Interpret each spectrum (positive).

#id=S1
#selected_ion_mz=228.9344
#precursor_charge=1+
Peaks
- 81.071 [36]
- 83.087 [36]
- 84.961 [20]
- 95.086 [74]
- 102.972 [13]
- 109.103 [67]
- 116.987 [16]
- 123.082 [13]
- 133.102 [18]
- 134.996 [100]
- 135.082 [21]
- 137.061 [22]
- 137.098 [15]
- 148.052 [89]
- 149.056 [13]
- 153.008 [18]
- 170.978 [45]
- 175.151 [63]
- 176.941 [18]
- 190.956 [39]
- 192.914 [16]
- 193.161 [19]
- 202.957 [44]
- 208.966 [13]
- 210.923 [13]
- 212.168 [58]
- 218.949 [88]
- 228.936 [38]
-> Precursor loses 2 H2O to 192.914. Elutes at 0.2 min.

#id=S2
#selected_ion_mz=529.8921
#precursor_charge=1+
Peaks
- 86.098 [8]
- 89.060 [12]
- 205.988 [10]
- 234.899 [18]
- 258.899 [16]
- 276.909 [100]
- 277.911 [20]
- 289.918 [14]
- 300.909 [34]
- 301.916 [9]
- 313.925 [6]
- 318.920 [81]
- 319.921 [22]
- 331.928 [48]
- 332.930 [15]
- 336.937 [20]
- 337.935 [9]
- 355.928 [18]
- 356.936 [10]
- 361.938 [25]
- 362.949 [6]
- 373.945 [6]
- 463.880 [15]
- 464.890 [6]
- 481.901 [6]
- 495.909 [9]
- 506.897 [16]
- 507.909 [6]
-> Likely inorganic or metal-containing ion. Estimated probability 0.80. Elutes at 0.2 min.

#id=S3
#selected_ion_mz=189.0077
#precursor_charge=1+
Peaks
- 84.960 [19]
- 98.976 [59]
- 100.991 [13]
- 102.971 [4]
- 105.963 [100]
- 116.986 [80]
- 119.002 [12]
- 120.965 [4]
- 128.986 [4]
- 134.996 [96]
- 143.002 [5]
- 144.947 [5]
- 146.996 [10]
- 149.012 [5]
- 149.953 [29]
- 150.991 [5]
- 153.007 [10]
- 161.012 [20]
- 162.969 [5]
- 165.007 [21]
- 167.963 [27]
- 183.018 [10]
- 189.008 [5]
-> Likely calcium adduct ion: CaC5H9O5+. Estimated probability 0.92. Elutes at 0.1 min.

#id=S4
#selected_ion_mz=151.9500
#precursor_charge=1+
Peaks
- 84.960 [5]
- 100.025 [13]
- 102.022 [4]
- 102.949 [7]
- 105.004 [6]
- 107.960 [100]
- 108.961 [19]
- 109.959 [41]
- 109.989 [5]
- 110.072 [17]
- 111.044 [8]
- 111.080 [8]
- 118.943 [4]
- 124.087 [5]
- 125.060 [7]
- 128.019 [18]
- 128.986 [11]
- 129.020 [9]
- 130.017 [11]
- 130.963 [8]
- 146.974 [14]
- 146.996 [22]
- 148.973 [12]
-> Precursor loses CO2 to 107.960. Elutes at 0.1 min.

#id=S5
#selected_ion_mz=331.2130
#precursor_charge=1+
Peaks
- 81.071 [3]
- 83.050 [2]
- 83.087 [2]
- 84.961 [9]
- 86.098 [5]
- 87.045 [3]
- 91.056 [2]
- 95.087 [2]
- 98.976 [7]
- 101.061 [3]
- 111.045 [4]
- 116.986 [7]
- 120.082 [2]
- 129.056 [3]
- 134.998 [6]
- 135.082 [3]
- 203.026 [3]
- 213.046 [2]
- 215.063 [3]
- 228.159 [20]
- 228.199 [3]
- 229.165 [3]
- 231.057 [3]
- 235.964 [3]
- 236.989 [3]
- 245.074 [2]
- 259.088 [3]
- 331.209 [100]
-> Small ions: 111.045 C6H7O2+. Elutes at 0.2 min.

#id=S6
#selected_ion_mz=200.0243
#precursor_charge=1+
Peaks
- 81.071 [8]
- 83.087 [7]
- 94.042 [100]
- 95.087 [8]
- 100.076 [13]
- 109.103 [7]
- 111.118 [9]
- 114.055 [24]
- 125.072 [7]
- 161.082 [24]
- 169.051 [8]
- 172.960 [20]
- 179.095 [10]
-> Unknown. Elutes at 0.2 min.

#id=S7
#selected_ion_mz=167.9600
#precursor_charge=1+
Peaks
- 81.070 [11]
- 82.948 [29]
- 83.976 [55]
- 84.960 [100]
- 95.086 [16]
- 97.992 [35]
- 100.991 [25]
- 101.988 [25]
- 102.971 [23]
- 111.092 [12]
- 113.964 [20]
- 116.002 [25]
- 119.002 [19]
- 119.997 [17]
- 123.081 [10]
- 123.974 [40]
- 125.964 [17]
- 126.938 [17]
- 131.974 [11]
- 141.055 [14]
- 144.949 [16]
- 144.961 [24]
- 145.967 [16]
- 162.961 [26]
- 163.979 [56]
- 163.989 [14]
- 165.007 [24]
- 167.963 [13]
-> No confident match or formula. Elutes at 0.2 min.

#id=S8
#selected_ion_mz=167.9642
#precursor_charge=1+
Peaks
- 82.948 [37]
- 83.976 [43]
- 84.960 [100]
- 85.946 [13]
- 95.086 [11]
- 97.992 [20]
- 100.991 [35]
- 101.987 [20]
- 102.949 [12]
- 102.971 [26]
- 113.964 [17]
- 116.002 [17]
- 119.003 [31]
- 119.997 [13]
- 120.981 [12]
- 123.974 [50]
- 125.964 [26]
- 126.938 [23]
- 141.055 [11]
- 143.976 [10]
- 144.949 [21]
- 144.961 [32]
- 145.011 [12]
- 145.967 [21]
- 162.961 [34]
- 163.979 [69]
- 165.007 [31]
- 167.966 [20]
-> Likely inorganic or metal-containing ion. Estimated probability 0.65. Elutes at 0.1 min.

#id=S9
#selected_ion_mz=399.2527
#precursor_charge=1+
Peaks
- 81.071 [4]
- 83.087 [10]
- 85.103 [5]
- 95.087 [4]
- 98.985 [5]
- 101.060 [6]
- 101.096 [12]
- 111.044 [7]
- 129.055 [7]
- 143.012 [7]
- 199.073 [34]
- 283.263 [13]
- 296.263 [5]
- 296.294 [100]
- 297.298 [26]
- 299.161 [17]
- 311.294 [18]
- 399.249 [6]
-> Ion formula probably C18H40O7P+. A better scan would help confirm this. Elutes at 0.2 min.

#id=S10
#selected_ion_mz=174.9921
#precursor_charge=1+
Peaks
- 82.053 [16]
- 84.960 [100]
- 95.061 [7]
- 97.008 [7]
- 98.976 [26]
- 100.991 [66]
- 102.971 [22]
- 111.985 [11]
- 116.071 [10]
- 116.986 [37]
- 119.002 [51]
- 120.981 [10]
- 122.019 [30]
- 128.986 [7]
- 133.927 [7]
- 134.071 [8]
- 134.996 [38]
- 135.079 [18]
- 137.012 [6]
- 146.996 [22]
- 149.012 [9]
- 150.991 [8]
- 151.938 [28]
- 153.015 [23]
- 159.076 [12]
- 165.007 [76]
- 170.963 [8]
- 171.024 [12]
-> Likely calcium adduct ion: CaC4H7O5+. Estimated probability 0.83. Elutes at 0.1 min.

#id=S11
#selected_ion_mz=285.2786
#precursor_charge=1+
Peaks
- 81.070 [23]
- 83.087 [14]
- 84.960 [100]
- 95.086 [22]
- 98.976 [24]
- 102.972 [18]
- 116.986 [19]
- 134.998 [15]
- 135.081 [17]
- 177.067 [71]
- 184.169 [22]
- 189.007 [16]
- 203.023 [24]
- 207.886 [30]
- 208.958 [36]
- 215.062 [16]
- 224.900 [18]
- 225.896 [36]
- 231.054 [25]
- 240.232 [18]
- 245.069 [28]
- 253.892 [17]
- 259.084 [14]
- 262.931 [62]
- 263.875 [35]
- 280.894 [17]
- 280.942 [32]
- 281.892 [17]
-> Ion formula probably C18H37O2+. Much of the strong signal is not assigned to this ion. Elutes at 0.5 min.

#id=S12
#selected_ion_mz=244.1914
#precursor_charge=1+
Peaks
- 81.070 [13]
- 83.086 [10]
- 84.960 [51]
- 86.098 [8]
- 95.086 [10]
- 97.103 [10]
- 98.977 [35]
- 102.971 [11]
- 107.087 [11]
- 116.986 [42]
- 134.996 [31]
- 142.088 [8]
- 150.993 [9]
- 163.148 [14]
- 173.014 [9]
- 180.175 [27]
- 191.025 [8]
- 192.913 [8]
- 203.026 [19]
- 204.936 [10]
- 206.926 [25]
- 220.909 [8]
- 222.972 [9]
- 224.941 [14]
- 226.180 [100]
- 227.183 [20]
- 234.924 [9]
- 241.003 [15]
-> C13H26NO3+; most likely C13H25NO3 as [M+H]+. No structure assigned. Much of the strong signal is not assigned to this ion. Elutes at 0.1 min.

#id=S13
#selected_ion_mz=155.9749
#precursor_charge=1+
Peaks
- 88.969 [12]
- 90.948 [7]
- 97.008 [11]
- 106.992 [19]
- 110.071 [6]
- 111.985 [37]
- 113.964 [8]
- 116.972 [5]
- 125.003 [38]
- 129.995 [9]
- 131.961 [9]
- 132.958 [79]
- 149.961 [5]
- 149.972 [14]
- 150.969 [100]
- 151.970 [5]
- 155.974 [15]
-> Likely inorganic or metal-containing ion. Estimated probability 0.80. Elutes at 0.1 min.

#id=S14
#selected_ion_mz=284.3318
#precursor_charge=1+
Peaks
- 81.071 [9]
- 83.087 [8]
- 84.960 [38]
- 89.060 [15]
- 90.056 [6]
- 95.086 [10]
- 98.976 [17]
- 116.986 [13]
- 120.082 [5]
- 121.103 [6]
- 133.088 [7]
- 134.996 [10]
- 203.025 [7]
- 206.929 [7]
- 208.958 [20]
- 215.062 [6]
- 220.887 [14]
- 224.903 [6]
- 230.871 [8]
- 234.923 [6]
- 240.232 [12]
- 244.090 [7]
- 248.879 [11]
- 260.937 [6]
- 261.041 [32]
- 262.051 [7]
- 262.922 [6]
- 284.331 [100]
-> Small ions: 81.071 C6H9+. Elutes at 0.2 min.

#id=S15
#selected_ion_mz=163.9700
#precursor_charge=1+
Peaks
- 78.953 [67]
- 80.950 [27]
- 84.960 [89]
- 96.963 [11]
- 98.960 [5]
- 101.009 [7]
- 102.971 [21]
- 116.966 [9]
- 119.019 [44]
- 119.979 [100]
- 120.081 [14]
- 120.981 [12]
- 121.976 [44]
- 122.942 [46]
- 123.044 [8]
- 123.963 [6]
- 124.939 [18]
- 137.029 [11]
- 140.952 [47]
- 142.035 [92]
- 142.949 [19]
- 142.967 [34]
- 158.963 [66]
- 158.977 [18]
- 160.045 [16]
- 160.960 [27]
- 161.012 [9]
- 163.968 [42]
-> Likely inorganic or metal-containing ion. Estimated probability 0.80. Elutes at 0.1 min.

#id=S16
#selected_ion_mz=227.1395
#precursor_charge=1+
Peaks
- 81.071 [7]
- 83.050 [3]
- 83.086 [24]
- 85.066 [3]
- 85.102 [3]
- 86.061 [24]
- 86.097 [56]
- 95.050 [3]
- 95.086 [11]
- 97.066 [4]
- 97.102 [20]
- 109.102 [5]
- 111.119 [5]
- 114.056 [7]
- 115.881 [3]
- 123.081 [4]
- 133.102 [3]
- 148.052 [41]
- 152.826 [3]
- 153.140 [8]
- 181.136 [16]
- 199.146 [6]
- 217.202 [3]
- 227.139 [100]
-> C11H19N2O3+; most likely C11H18N2O3 as [M+H]+. No structure assigned. Class: Carboxylic acids and derivatives. Estimated probability 0.74. Elutes at 0.3 min.
Peak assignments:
  227.139 precursor
  148.052 C9H8O2+•
  123.081 C8H11O+
  109.102 C8H13+
  95.086 C7H11+
  86.097 C5H12N+
  85.066 C5H9O+
  83.086 C6H11+
  83.050 C5H7O+
  81.071 C6H9+

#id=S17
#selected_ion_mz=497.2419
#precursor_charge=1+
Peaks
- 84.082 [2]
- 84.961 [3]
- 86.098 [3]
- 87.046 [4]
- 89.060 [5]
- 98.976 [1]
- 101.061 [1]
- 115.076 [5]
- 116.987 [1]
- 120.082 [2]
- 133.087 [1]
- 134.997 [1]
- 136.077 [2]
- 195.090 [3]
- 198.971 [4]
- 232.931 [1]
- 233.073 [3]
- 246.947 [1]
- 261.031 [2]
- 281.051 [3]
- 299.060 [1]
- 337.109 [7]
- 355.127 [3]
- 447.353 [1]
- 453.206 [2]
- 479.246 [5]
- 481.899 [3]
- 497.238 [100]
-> Small ions: 115.076 C6H11O2+, 89.060 C4H9O2+. Commonly read as 89.060 (polyethylene glycol unit), though other structures fit. Elutes at 0.2 min.

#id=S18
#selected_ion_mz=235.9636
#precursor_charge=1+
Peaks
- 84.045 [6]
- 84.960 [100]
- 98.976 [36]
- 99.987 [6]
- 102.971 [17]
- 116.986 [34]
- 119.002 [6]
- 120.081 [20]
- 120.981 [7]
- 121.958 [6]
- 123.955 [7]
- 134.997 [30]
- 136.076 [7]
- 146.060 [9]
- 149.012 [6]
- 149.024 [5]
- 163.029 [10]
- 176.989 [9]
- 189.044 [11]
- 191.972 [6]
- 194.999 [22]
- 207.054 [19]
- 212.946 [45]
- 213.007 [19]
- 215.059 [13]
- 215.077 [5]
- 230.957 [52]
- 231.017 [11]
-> No annotation. Elutes at 0.2 min.

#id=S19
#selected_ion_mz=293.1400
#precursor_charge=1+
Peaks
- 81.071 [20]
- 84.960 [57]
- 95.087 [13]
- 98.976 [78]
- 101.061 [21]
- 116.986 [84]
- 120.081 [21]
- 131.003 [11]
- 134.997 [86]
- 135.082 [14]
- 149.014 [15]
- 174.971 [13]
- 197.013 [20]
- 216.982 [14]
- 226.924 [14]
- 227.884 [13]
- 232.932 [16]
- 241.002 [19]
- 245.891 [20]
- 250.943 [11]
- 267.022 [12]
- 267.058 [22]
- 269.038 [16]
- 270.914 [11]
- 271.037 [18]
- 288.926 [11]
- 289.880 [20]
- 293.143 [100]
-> Small ions: 120.081 C8H10N+, 81.071 C6H9+. Commonly read as 120.081 (phenylalanine immonium), though other structures fit. Elutes at 0.2 min.

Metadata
Study organism: Homo sapiens
Mass spectrometer: Q Exactive
Study design: Soil collected beneath the left hip of two human corpses in a forensic decomposition study was sampled at multiple time points after placement. The design follows soil metabolite changes over days of decomposition, including before and after rupture.
Preparation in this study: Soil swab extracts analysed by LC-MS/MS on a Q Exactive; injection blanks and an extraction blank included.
Health: pre rupture
Setting: pine forest
Time: 0 days since placement
Material: soil beneath corpse left hip
Treatment: corpse decomposition
Data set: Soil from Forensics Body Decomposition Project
